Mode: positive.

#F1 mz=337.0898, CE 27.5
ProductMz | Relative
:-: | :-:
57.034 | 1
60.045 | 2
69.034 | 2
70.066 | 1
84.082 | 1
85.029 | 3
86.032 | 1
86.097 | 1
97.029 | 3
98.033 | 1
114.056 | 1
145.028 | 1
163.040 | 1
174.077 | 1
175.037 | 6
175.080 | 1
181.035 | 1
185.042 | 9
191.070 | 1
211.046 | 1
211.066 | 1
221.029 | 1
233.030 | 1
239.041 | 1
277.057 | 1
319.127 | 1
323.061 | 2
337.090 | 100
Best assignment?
Mass differences fit C6H10O5 to 175.037. Fragments with one fitting formula: 174.077 C7H12NO4+, 114.056 C5H8NO2+, 97.029 C5H5O2+.

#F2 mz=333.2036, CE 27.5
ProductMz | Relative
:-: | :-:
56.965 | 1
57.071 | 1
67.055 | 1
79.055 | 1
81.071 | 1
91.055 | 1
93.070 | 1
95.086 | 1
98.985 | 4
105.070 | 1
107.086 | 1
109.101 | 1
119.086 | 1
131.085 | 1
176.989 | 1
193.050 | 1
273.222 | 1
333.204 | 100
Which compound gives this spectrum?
Best ion formula, uncertain: C18H30NaO4+. Estimated probability 0.51.
Annotated peaks: 333.204 C18H30NaO4+ precursor; 131.085 C10H11+; 119.086 C9H11+; 109.101 C8H13+; 107.086 C8H11+; 105.070 C8H9+; 95.086 C7H11+; 93.070 C7H9+; 91.055 C7H7+; 81.071 C6H9+; 79.055 C6H7+; 67.055 C5H7+; 57.071 C4H9+

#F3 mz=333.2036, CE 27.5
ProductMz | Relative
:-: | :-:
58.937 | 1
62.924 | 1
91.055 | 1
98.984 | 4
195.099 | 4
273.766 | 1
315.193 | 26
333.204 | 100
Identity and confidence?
Best ion formula, uncertain: C18H30NaO4+. Estimated probability 0.64.
Annotated peaks: 333.204 C18H30NaO4+ precursor; 315.193 C18H28NaO3+; 195.099 C9H16NaO3+; 91.055 C7H7+

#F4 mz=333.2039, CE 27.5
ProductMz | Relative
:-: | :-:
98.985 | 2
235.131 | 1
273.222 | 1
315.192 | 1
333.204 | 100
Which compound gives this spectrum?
Best ion formula, uncertain: C18H30NaO4+. Estimated probability 0.62.
Annotated peaks: 333.204 C18H30NaO4+ precursor; 235.131 C12H20NaO3+

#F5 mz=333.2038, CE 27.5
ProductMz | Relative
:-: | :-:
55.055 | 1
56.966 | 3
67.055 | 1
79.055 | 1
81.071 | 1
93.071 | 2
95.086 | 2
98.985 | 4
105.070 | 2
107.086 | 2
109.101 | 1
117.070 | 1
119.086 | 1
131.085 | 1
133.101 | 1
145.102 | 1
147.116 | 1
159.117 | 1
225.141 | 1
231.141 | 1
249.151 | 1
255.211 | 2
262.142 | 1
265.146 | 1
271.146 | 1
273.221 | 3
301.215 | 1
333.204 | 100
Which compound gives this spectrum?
Best ion formula, uncertain: C18H30NaO4+. Estimated probability 0.59.
Annotated peaks: 333.204 C18H30NaO4+ precursor; 159.117 C12H15+; 147.116 C11H15+; 145.102 C11H13+; 133.101 C10H13+; 131.085 C10H11+; 119.086 C9H11+; 117.070 C9H9+; 109.101 C8H13+; 107.086 C8H11+; 105.070 C8H9+; 95.086 C7H11+; 93.071 C7H9+; 81.071 C6H9+; 79.055 C6H7+; 67.055 C5H7+; 55.055 C4H7+

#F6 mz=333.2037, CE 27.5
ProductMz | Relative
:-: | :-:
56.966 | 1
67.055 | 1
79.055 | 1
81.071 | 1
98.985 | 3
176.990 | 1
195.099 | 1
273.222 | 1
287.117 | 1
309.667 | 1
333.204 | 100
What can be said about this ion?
Fragments with one fitting formula: 79.055 C6H7+, 67.055 C5H7+.

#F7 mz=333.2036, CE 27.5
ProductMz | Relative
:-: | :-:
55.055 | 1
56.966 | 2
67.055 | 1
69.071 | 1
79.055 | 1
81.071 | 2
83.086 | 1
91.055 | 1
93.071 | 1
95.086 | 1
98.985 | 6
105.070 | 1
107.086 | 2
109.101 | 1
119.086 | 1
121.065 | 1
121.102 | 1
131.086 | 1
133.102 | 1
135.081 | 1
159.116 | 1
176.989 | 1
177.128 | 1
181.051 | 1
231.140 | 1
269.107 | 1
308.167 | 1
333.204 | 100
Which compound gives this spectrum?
Best ion formula, uncertain: C18H30NaO4+. Estimated probability 0.57.
Annotated peaks: 333.204 C18H30NaO4+ precursor; 177.128 C12H17O+; 159.116 C12H15+; 135.081 C9H11O+; 133.102 C10H13+; 131.086 C10H11+; 121.102 C9H13+; 121.065 C8H9O+; 119.086 C9H11+; 109.101 C8H13+; 107.086 C8H11+; 105.070 C8H9+; 95.086 C7H11+; 93.071 C7H9+; 91.055 C7H7+; 83.086 C6H11+; 81.071 C6H9+; 79.055 C6H7+; 69.071 C5H9+; 67.055 C5H7+; 55.055 C4H7+

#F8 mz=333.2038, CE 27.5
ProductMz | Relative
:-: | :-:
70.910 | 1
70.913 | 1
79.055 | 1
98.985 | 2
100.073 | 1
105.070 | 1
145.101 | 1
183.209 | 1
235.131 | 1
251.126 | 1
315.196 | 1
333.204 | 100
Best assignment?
Best ion formula, uncertain: C18H30NaO4+. Estimated probability 0.74.
Annotated peaks: 333.204 C18H30NaO4+ precursor; 251.126 C12H20NaO4+; 235.131 C12H20NaO3+; 145.101 C11H13+; 105.070 C8H9+; 79.055 C6H7+

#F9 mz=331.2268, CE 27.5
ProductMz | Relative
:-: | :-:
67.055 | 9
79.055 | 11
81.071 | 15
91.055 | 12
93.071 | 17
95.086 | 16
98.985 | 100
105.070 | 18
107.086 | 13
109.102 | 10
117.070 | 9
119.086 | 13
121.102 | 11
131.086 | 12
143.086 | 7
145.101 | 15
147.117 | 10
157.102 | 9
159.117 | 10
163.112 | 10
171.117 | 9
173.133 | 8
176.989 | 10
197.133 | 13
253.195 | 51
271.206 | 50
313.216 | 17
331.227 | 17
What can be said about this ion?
Ion formula C21H31O3+; adduct and structure open. Estimated probability 1.00.
Annotated peaks: 331.227 C21H31O3+ precursor; 313.216 C21H29O2+; 271.206 C19H27O+; 253.195 C19H25+; 197.133 C15H17+; 173.133 C13H17+; 171.117 C13H15+; 163.112 C11H15O+; 159.117 C12H15+; 157.102 C12H13+; 147.117 C11H15+; 145.101 C11H13+; 143.086 C11H11+; 131.086 C10H11+; 121.102 C9H13+; 119.086 C9H11+; 117.070 C9H9+; 109.102 C8H13+; 107.086 C8H11+; 105.070 C8H9+; 95.086 C7H11+; 93.071 C7H9+; 91.055 C7H7+; 81.071 C6H9+; 79.055 C6H7+; 67.055 C5H7+

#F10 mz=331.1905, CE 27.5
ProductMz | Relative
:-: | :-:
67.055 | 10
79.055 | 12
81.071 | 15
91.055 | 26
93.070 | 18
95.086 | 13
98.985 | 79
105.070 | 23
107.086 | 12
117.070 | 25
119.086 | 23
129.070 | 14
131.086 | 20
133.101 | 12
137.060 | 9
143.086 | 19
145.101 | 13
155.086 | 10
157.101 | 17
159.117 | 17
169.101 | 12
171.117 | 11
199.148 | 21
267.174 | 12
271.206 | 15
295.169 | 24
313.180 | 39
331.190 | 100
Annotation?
Ion formula C20H27O4+; adduct and structure open. Estimated probability 1.00.
Annotated peaks: 331.190 C20H27O4+ precursor; 313.180 C20H25O3+; 295.169 C20H23O2+; 199.148 C15H19+; 171.117 C13H15+; 169.101 C13H13+; 159.117 C12H15+; 157.101 C12H13+; 155.086 C12H11+; 145.101 C11H13+; 143.086 C11H11+; 137.060 C8H9O2+; 133.101 C10H13+; 131.086 C10H11+; 129.070 C10H9+; 119.086 C9H11+; 117.070 C9H9+; 107.086 C8H11+; 105.070 C8H9+; 95.086 C7H11+; 93.070 C7H9+; 91.055 C7H7+; 81.071 C6H9+; 79.055 C6H7+; 67.055 C5H7+

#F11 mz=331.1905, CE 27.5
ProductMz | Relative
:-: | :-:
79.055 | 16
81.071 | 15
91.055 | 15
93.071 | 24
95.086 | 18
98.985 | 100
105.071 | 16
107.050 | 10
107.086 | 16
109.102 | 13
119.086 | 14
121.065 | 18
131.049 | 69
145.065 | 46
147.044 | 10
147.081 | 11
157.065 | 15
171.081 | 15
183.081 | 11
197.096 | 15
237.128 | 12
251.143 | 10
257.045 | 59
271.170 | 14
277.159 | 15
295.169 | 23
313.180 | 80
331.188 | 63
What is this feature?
Mass differences fit H2O to 313.180, 2 H2O to 295.169, 3 H2O to 277.159, C2H4O2 to 271.170. Fragments with one fitting formula: 121.065 C8H9O+, 119.086 C9H11+, 109.102 C8H13+, 107.086 C8H11+, 107.050 C7H7O+, 105.071 C8H9+, 95.086 C7H11+, 93.071 C7H9+, 91.055 C7H7+.

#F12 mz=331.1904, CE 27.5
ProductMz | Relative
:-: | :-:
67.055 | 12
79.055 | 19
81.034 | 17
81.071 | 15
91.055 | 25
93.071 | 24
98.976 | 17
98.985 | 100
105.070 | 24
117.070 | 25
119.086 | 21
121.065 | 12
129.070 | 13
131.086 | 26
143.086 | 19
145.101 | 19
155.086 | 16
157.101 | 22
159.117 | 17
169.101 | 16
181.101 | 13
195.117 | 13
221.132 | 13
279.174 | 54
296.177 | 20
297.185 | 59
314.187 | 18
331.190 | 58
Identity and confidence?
Ion formula C20H27O4+; adduct and structure open. Estimated probability 0.99.
Annotated peaks: 331.190 C20H27O4+ precursor; 314.187 C20H26O3+•; 296.177 C20H24O2+•; 221.132 C17H17+; 195.117 C15H15+; 181.101 C14H13+; 169.101 C13H13+; 159.117 C12H15+; 157.101 C12H13+; 155.086 C12H11+; 145.101 C11H13+; 143.086 C11H11+; 131.086 C10H11+; 129.070 C10H9+; 121.065 C8H9O+; 119.086 C9H11+; 117.070 C9H9+; 105.070 C8H9+; 93.071 C7H9+; 91.055 C7H7+; 81.071 C6H9+; 81.034 C5H5O+; 79.055 C6H7+; 67.055 C5H7+

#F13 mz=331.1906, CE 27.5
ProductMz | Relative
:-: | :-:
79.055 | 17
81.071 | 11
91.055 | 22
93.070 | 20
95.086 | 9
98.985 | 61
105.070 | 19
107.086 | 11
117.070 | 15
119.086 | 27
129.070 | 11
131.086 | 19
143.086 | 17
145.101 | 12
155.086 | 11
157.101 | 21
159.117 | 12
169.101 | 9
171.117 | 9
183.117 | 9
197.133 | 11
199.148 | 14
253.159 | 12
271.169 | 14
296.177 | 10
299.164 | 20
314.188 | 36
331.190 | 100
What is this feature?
Ion formula C20H27O4+; adduct and structure open. Estimated probability 0.98.
Annotated peaks: 331.190 C20H27O4+ precursor; 314.188 C20H26O3+•; 299.164 C19H23O3+; 296.177 C20H24O2+•; 271.169 C18H23O2+; 253.159 C18H21O+; 199.148 C15H19+; 197.133 C15H17+; 183.117 C14H15+; 171.117 C13H15+; 169.101 C13H13+; 159.117 C12H15+; 157.101 C12H13+; 155.086 C12H11+; 145.101 C11H13+; 143.086 C11H11+; 131.086 C10H11+; 129.070 C10H9+; 119.086 C9H11+; 117.070 C9H9+; 107.086 C8H11+; 105.070 C8H9+; 95.086 C7H11+; 93.070 C7H9+; 91.055 C7H7+; 81.071 C6H9+; 79.055 C6H7+

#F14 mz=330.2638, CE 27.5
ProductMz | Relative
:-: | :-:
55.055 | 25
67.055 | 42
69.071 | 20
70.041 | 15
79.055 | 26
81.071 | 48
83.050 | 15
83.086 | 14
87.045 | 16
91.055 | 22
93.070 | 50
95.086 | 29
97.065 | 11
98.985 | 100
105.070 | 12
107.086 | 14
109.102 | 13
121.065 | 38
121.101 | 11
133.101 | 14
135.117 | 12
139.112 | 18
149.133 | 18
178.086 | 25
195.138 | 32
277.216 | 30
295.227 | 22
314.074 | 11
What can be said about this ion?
Ion formula C18H36NO4+; adduct and structure open. Estimated probability 0.99.
Annotated peaks: 295.227 C18H31O3+; 277.216 C18H29O2+; 149.133 C11H17+; 139.112 C9H15O+; 135.117 C10H15+; 133.101 C10H13+; 121.101 C9H13+; 121.065 C8H9O+; 109.102 C8H13+; 107.086 C8H11+; 105.070 C8H9+; 97.065 C6H9O+; 95.086 C7H11+; 93.070 C7H9+; 91.055 C7H7+; 87.045 C4H7O2+; 83.086 C6H11+; 83.050 C5H7O+; 81.071 C6H9+; 79.055 C6H7+; 69.071 C5H9+; 67.055 C5H7+; 55.055 C4H7+

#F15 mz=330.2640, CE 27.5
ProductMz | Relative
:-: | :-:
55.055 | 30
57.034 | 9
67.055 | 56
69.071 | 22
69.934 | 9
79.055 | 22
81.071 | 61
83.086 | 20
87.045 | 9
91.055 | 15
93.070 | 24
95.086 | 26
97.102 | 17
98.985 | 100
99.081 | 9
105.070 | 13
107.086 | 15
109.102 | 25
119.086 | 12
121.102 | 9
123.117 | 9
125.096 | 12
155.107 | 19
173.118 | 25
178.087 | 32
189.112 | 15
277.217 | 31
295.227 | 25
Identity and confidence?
Likely formula C18H32O4 ([M+NH4]+, ion C18H36NO4+). Estimated probability 0.94.
Annotated peaks: 295.227 C18H31O3+; 277.217 C18H29O2+; 189.112 C9H17O4+; 173.118 C9H17O3+; 155.107 C9H15O2+; 125.096 C8H13O+; 123.117 C9H15+; 121.102 C9H13+; 119.086 C9H11+; 109.102 C8H13+; 107.086 C8H11+; 105.070 C8H9+; 99.081 C6H11O+; 97.102 C7H13+; 95.086 C7H11+; 93.070 C7H9+; 91.055 C7H7+; 87.045 C4H7O2+; 83.086 C6H11+; 81.071 C6H9+; 79.055 C6H7+; 69.071 C5H9+; 67.055 C5H7+; 57.034 C3H5O+; 55.055 C4H7+

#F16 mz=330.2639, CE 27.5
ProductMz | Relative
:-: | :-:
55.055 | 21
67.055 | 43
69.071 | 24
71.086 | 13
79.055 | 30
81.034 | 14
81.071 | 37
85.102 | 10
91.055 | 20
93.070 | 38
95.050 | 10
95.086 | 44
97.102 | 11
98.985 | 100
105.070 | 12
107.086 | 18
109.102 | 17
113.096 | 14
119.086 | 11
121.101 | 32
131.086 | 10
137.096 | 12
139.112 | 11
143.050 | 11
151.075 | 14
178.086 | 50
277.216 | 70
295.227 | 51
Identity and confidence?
Likely formula C18H32O4 ([M+NH4]+, ion C18H36NO4+). Estimated probability 0.92.
Annotated peaks: 295.227 C18H31O3+; 277.216 C18H29O2+; 151.075 C9H11O2+; 139.112 C9H15O+; 137.096 C9H13O+; 131.086 C10H11+; 121.101 C9H13+; 119.086 C9H11+; 113.096 C7H13O+; 109.102 C8H13+; 107.086 C8H11+; 105.070 C8H9+; 97.102 C7H13+; 95.086 C7H11+; 95.050 C6H7O+; 93.070 C7H9+; 91.055 C7H7+; 85.102 C6H13+; 81.071 C6H9+; 81.034 C5H5O+; 79.055 C6H7+; 71.086 C5H11+; 69.071 C5H9+; 67.055 C5H7+; 55.055 C4H7+

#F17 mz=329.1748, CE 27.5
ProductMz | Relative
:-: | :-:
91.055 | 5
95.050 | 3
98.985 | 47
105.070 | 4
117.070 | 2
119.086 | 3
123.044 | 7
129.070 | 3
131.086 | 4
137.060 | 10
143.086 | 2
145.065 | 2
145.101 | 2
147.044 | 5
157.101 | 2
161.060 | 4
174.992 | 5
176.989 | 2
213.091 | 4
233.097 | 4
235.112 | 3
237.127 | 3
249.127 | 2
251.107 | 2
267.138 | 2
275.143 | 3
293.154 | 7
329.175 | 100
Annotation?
Likely formula C20H24O4 ([M+H]+, ion C20H25O4+).

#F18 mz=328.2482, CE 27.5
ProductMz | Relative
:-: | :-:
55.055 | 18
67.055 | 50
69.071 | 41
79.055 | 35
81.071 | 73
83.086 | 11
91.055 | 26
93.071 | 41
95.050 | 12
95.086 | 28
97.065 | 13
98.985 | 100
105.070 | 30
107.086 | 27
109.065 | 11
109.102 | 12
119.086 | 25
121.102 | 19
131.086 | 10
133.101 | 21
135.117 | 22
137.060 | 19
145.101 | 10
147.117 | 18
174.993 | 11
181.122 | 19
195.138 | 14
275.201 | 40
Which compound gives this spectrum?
Likely formula C18H30O4 ([M+NH4]+, ion C18H34NO4+). Estimated probability 0.89.
Annotated peaks: 275.201 C18H27O2+; 195.138 C12H19O2+; 181.122 C11H17O2+; 147.117 C11H15+; 145.101 C11H13+; 137.060 C8H9O2+; 135.117 C10H15+; 133.101 C10H13+; 131.086 C10H11+; 121.102 C9H13+; 119.086 C9H11+; 109.102 C8H13+; 109.065 C7H9O+; 107.086 C8H11+; 105.070 C8H9+; 97.065 C6H9O+; 95.086 C7H11+; 95.050 C6H7O+; 93.071 C7H9+; 91.055 C7H7+; 83.086 C6H11+; 81.071 C6H9+; 79.055 C6H7+; 69.071 C5H9+; 67.055 C5H7+; 55.055 C4H7+

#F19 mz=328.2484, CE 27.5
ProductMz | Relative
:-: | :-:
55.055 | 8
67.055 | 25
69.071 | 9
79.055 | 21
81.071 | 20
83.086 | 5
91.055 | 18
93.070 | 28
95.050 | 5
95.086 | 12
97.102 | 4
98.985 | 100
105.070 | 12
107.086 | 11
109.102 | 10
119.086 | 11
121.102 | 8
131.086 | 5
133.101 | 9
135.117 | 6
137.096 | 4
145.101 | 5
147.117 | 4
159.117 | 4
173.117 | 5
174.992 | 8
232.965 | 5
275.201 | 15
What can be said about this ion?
Likely formula C18H30O4 ([M+NH4]+, ion C18H34NO4+). Estimated probability 0.83.
Annotated peaks: 275.201 C18H27O2+; 173.117 C9H17O3+; 147.117 C11H15+; 145.101 C11H13+; 137.096 C9H13O+; 135.117 C10H15+; 133.101 C10H13+; 131.086 C10H11+; 121.102 C9H13+; 119.086 C9H11+; 109.102 C8H13+; 107.086 C8H11+; 105.070 C8H9+; 97.102 C7H13+; 95.086 C7H11+; 95.050 C6H7O+; 93.070 C7H9+; 91.055 C7H7+; 83.086 C6H11+; 81.071 C6H9+; 79.055 C6H7+; 69.071 C5H9+; 67.055 C5H7+; 55.055 C4H7+

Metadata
Source given for the study: Coffea arabica
MS platform: Q Exactive
Title: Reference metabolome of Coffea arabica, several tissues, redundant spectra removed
